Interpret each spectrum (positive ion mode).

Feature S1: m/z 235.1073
(105.0323,5) <C7H5O+>,
(115.0531,13) <C9H7+>,
(155.0602,5),
(165.0697,7) <C13H9+ (loss of C4H6O)>,
(189.0699,7) <C15H9+ (loss of C2H6O)>,
(190.0770,9),
(191.0855,65) <C15H11+ (loss of C2H4O)>,
(192.0926,38),
(193.0966,5),
(202.0778,100),
(203.0844,69) <C16H11+ (loss of CH4O)>,
(204.0915,22),
(205.0992,6) <C16H13+ (loss of CH2O)>,
(219.0806,25) <C16H11O+ (loss of CH4)>,
(220.0880,87),
(221.0912,14),
(231.0805,6),
(235.1109,10) <precursor>
Assignment: Composition C17H15O+; not identified further. This scan alone may not settle the call. tR 9.6 min.

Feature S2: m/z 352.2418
(97.0998,2) <C7H13+>,
(108.0762,2) <C5H11NNa+>,
(122.0266,2),
(123.1157,2) <C9H15+>,
(131.0012,2),
(136.9732,3),
(154.0835,7),
(170.0481,2),
(220.0854,3),
(235.1146,4),
(239.1619,21),
(240.0630,2),
(240.1658,5),
(285.1615,2),
(296.6802,2),
(312.2462,3),
(350.2795,2),
(352.2459,100) <precursor>
Assignment: C18H35NNaO4+; most likely C18H35NO4 as [M+Na]+. No structure assigned. Another ion of the same compound would help confirm this. tR 9.8 min.

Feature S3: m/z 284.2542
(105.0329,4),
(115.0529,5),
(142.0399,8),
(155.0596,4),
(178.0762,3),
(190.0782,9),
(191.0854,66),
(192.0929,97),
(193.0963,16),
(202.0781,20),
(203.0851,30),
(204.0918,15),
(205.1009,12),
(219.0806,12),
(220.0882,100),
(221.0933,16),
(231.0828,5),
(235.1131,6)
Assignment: Best ion formula, uncertain: C17H34NO2+. This scan alone may not settle the call. Some main peaks are unassigned, so the spectrum may be mixed. tR 9.8 min.

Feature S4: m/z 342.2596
(95.0845,28) <C7H11+>,
(97.0994,5) <C7H13+>,
(105.0686,8) <C8H9+>,
(107.0840,3),
(109.1002,23) <C8H13+>,
(111.1158,3),
(118.0851,4) <C5H12NO2+>,
(119.0849,10) <C9H11+>,
(130.0858,9) <C6H12NO2+>,
(132.1011,100) <C6H14NO2+>,
(133.1029,13),
(135.1181,4),
(147.1137,4),
(156.1011,5) <C8H14NO2+>,
(175.1487,5) <C13H19+>,
(193.1605,3),
(278.2470,8) <C18H32NO+ (loss of CH2O2 + H2O)>,
(324.2548,5) <C19H34NO3+ (loss of H2O)>
Assignment: Best ion formula, uncertain: C19H36NO4+. tR 9.8 min.

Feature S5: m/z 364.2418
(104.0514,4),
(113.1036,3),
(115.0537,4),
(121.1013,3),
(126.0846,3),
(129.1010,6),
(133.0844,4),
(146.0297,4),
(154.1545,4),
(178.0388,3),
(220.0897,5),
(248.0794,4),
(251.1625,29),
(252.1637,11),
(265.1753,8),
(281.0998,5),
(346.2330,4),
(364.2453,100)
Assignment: Best ion formula, uncertain: C19H35NNaO4+. Another ion of the same compound would help confirm this. tR 9.8 min.

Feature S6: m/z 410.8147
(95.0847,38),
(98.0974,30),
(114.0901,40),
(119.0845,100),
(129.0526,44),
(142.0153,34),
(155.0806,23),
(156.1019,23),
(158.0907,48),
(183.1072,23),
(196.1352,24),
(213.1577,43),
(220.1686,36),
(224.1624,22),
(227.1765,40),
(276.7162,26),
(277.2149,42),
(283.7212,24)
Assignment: Fragments with one fitting formula: 98.0974 C6H12N+. tR 9.9 min.

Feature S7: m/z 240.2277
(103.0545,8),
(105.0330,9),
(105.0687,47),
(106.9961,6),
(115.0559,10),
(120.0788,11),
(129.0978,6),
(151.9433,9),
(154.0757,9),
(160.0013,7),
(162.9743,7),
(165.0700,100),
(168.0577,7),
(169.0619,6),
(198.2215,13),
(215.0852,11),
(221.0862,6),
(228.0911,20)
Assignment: Best ion formula, uncertain: C15H30NO+. This scan alone may not settle the call. Some main peaks are unassigned, so the spectrum may be mixed. tR 9.9 min.

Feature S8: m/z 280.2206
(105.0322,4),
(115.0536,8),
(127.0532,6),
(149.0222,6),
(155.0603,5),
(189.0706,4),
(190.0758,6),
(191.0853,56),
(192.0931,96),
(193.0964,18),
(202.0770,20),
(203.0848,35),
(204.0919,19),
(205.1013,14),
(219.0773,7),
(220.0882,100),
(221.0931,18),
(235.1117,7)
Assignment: Best ion formula, uncertain: C15H31NNaO2+. Another ion of the same compound would help confirm this. Some main peaks are unassigned, so the spectrum may be mixed. tR 9.9 min.

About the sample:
Species: Photorhabdus or Xenorhabdus
Mass spectrometer: impact
Preparation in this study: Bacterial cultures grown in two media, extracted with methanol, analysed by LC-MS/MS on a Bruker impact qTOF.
Extract: methanol
Material: bacterial culture extract
Method: Bruker impact qTOF LC-MS/MS
Study: PhotoXeno Thai screen
